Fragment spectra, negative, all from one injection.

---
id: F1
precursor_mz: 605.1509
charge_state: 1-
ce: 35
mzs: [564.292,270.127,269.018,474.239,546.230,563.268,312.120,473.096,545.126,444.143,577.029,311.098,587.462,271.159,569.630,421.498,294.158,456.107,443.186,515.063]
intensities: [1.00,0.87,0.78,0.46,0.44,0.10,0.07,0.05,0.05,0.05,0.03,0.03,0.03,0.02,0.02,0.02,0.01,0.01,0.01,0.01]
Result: Ion formula probably C28H29O15-. A better scan would help confirm this. Some main peaks are unassigned, so the spectrum may be mixed. tR 72.6 min.

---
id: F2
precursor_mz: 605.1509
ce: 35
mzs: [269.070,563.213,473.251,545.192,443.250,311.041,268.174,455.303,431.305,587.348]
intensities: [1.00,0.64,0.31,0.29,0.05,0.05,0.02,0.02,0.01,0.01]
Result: Ion formula probably C28H29O15-. Some main peaks are unassigned, so the spectrum may be mixed. tR 72.7 min.

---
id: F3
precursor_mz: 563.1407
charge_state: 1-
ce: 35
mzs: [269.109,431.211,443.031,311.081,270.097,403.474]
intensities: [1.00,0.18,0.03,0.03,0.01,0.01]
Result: The ion is C26H27O14-. A better scan would help confirm this. Some main peaks are unassigned, so the spectrum may be mixed. tR 72.7 min.

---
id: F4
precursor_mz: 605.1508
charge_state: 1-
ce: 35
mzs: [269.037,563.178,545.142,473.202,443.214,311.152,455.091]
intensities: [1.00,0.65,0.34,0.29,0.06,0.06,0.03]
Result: Ion formula probably C28H29O15-. A better scan would help confirm this. Some main peaks are unassigned, so the spectrum may be mixed. tR 72.7 min.

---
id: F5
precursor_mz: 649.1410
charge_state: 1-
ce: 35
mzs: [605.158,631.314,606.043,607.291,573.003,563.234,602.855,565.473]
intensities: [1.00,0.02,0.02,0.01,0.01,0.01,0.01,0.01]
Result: Ranked ion formulas (unconfirmed): C22H34O20P-, score 0.19. tR 72.8 min.

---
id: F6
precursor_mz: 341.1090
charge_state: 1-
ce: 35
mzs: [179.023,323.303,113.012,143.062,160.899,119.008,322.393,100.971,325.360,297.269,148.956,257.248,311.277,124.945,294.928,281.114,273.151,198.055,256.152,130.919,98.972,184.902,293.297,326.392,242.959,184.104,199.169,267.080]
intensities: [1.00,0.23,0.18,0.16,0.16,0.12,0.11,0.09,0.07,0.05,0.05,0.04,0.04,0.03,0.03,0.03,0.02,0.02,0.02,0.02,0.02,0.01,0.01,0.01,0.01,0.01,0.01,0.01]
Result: Ranked ion formulas (unconfirmed): C13H17N4O7-, score 0.10. tR 73.0 min.

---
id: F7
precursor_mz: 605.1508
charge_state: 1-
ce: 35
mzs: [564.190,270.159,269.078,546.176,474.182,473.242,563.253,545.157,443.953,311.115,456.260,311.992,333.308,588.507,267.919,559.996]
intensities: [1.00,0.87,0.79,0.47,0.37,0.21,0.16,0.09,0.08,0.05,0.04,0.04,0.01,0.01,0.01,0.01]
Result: Ion formula probably C28H29O15-. A better scan would help confirm this. Some main peaks are unassigned, so the spectrum may be mixed. tR 73.0 min.

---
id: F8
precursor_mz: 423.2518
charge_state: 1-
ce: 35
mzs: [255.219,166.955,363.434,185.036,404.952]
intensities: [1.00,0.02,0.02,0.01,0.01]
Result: Unassigned. tR 73.1 min.

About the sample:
Listed for the study as a whole: Petroselinum crispum, blank sample
Acquired on: LTQ-FT (Thermo Fisher Scientific)
Sample metadata: cultivar: Paramount; treatment: greenhouse grown, 15N labeled; organism: Petroselinum crispum; tissue: shoot
Title: LC-MS analysis of parsley
